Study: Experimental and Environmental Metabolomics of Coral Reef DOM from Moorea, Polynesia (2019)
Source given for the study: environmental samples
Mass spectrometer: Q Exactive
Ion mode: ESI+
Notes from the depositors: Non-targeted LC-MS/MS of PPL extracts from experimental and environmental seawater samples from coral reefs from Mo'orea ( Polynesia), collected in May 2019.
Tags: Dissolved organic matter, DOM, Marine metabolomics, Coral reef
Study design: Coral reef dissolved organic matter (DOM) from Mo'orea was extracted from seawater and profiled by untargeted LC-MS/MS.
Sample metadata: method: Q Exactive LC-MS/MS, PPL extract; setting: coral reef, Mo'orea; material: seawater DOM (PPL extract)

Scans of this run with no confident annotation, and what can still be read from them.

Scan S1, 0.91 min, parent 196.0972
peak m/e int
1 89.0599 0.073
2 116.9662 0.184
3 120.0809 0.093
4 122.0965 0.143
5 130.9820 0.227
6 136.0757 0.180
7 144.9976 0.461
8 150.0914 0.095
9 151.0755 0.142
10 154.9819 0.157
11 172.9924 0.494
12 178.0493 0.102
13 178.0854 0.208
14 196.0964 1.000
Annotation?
Tentative composition C10H14NO3+.

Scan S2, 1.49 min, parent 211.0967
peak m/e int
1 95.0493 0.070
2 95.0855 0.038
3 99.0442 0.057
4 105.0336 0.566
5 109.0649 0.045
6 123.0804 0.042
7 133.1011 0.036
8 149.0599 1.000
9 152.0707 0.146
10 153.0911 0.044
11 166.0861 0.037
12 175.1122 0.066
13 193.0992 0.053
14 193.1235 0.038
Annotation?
Tentatively 2-(2-Hydroxyethoxy)ethyl benzoate, O=C(OCCOCCO)c1ccccc1 or a related isomer (C11H14O4, [M+H]+).
Candidates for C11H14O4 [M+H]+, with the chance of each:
2-(2-Hydroxyethoxy)ethyl benzoate, O=C(OCCOCCO)c1ccccc1, p=0.34
other, p=0.66
Assigned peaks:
95.0493 = C6H7O+
99.0442 = C5H7O2+
105.0336 = C7H5O+
109.0649 = C7H9O+
123.0804 = C8H11O+ (loss of C3H4O3)
149.0599 = C9H9O2+ (loss of C2H6O2)
153.0911 = C9H13O2+ (loss of C2H2O2)

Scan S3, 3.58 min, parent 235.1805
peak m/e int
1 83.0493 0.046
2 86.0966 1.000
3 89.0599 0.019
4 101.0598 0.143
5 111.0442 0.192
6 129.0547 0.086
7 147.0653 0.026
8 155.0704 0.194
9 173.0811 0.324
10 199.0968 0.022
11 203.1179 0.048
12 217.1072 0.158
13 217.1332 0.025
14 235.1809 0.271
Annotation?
C14H23N2O+; most likely C14H22N2O as [M+H]+. No structure assigned.

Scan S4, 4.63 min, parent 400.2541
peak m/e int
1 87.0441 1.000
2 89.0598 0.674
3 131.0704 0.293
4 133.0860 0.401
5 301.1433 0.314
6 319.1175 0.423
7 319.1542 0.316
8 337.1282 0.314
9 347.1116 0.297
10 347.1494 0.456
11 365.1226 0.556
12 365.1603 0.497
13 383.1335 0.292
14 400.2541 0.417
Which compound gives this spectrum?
C17H38NO9+; most likely C17H34O9 as [M+NH4]+. No structure assigned. Some main peaks are unassigned, so the spectrum may be mixed.

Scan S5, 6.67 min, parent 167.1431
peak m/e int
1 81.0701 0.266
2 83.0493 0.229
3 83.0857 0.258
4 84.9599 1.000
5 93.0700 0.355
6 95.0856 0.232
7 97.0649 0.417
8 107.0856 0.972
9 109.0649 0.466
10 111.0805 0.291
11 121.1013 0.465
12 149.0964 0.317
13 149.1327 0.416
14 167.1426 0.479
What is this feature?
The ion is C11H19O+. Possibly formed in the source.
Assigned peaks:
81.0701 = C6H9+ (loss of C5H10O)
83.0493 = C5H7O+ (loss of C6H12)
83.0857 = C6H11+ (loss of C5H8O)
93.0700 = C7H9+ (loss of C4H10O)
95.0856 = C7H11+ (loss of C4H8O)
97.0649 = C6H9O+ (loss of C5H10)
107.0856 = C8H11+ (loss of C3H8O)
109.0649 = C7H9O+ (loss of C4H10)
111.0805 = C7H11O+ (loss of C4H8)
121.1013 = C9H13+ (loss of C2H6O)
149.1327 = C11H17+ (loss of H2O)
167.1426 = C11H19O+ precursor

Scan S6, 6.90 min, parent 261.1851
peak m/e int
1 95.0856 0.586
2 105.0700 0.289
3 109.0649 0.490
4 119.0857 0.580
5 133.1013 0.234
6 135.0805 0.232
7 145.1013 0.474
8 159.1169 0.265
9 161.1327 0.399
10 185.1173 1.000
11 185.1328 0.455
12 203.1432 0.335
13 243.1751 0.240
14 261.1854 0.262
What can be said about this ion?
The ion is C17H25O2+.
Assigned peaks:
95.0856 = C7H11+
105.0700 = C8H9+
109.0649 = C7H9O+
119.0857 = C9H11+
133.1013 = C10H13+
135.0805 = C9H11O+
145.1013 = C11H13+
159.1169 = C12H15+
161.1327 = C12H17+
185.1328 = C14H17+ (loss of C3H8O2)
203.1432 = C14H19O+ (loss of C3H6O)
243.1751 = C17H23O+ (loss of H2O)
261.1854 = C17H25O2+ precursor

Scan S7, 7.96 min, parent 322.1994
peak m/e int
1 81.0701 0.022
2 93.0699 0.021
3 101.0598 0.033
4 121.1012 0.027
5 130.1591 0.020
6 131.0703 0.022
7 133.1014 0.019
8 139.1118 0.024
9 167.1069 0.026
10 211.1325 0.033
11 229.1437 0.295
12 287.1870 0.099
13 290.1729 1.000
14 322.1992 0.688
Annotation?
Tentative composition C16H29NNaO4+.
Assigned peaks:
229.1437 = C12H21O4+ (loss of C4H8NNa)
290.1729 = C15H25NNaO3+ (loss of CH4O)
322.1992 = C16H29NNaO4+ precursor

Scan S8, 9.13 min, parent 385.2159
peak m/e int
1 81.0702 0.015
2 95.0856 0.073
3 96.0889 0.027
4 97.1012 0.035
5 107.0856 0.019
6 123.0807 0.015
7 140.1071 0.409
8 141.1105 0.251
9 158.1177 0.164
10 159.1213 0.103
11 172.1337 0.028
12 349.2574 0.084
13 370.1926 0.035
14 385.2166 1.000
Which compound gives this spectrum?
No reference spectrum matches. Formula: undetermined. Fragments with one fitting formula: 172.1337 C9H18NO2+, 158.1177 C8H16NO2+, 140.1071 C8H14NO+, 97.1012 C7H13+, 95.0856 C7H11+.
